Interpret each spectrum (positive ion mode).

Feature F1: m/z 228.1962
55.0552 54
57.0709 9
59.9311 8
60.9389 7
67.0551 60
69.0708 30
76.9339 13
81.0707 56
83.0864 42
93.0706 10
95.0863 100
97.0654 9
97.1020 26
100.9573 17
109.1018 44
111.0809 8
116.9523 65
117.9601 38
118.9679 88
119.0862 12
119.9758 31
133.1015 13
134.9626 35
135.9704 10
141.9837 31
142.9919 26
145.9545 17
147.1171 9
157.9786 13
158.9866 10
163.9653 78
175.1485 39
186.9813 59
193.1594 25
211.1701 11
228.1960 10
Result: Ion formula probably C13H26NO2+. Eluted at 14.6 min.

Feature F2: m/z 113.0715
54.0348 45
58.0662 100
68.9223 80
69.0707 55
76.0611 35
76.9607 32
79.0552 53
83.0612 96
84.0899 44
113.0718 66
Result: Ion formula probably C5H9N2O+. A better scan would help confirm this. Eluted at 14.6 min.

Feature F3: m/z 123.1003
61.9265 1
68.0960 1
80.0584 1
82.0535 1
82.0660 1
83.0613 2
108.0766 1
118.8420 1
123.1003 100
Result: No formula scored well. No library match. Eluted at 14.6 min.

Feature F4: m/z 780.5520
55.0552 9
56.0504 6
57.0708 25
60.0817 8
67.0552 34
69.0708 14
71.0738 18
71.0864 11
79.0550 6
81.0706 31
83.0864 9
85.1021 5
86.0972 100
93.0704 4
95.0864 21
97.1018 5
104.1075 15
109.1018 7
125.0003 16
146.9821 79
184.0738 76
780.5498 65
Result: No formula scored well. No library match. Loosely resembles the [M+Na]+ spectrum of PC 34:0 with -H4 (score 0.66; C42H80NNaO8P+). Eluted at 14.7 min.

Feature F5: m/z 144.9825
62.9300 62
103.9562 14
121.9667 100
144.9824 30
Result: Reads as inorganic or metal-containing ion. Eluted at 14.7 min.

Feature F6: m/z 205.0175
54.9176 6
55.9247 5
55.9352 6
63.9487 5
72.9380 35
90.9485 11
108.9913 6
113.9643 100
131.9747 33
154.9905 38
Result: Reads as inorganic or metal-containing ion. Eluted at 14.7 min.

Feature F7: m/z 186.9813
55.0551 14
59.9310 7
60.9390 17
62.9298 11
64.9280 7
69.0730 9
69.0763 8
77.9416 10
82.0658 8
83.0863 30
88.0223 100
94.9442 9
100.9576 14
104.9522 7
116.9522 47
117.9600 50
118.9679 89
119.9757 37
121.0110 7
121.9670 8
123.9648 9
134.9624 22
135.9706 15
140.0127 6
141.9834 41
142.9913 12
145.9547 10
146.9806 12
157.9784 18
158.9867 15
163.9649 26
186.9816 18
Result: Reads as inorganic or metal-containing ion. Eluted at 14.8 min.

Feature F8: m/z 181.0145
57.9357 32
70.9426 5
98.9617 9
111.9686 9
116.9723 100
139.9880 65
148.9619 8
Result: Reads as inorganic or metal-containing ion. Eluted at 15.0 min.

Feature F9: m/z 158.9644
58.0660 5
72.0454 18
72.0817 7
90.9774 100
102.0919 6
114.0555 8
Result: No formula scored well. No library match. Eluted at 14.7 min.

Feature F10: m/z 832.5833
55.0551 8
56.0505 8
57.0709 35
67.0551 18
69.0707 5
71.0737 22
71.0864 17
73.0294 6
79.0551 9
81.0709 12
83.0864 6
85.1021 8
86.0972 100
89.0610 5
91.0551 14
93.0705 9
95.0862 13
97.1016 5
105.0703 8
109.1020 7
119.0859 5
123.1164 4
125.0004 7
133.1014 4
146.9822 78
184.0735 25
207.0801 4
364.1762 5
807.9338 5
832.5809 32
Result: A weak lead: PC 38:4, C46H84NO8P, [M+Na]+. Eluted at 14.5 min.
Peak assignments: 832.5809 C46H84NNaO8P+ (precursor); 146.9822 C2H5NaO4P+; 133.1014 C10H13+; 123.1164 C9H15+; 119.0859 C9H11+; 109.1020 C8H13+; 105.0703 C8H9+; 97.1016 C7H13+; 95.0862 C7H11+; 93.0705 C7H9+; 91.0551 C7H7+; 86.0972 C5H12N+; 85.1021 C6H13+; 83.0864 C6H11+; 81.0709 C6H9+; 79.0551 C6H7+; 73.0294 C3H5O2+; 71.0864 C5H11+; 69.0707 C5H9+; 67.0551 C5H7+; 57.0709 C4H9+; 56.0505 C3H6N+; 55.0551 C4H7+

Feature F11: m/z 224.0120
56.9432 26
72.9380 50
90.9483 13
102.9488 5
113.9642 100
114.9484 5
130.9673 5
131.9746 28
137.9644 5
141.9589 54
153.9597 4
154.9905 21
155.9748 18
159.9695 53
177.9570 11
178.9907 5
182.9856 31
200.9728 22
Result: Reads as inorganic or metal-containing ion. Eluted at 14.5 min.

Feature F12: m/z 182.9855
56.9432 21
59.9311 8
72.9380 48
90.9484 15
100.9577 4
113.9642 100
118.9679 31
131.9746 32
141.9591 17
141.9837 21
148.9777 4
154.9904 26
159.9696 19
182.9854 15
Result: Reads as inorganic or metal-containing ion. Eluted at 15.0 min.

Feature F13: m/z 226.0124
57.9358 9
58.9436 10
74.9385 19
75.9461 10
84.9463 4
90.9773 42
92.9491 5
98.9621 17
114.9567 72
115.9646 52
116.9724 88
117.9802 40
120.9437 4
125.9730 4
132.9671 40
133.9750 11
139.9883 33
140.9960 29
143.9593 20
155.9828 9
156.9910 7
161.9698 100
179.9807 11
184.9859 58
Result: Reads as inorganic or metal-containing ion. Eluted at 14.8 min.

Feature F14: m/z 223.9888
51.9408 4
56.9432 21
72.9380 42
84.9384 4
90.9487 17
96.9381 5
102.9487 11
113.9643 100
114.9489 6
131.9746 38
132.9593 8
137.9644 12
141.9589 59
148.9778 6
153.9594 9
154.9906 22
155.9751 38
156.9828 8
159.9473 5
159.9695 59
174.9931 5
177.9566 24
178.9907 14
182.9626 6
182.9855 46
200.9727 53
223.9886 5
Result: Reads as inorganic or metal-containing ion. Eluted at 14.8 min.

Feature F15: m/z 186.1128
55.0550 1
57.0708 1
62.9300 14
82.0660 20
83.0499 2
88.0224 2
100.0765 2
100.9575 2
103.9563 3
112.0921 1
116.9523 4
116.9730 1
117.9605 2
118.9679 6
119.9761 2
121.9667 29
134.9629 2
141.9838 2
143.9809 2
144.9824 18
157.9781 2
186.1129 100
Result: Reads as inorganic or metal-containing ion. A better scan would help confirm this. Eluted at 14.8 min.

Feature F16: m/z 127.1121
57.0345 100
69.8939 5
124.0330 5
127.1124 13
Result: Ion C8H15O+, likely [M+H]+ of C8H14O; structure open. Eluted at 14.9 min.
Peak assignments: 127.1124 C8H15O+ (precursor); 57.0345 C3H5O+ (C5H10 lost)

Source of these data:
Organism: Mus musculus
Acquired on: Q Exactive
Preparation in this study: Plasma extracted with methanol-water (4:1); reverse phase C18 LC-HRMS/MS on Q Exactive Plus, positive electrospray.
Health: healthy
Extract: methanol-water (4:1)
Treatment: control diet
Method: C18 positive, Q Exactive Plus
Material: blood plasma
Strain: C57Bl/6j
Dataset: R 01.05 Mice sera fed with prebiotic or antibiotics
Keywords: C57Bl/6, Mice, plasma
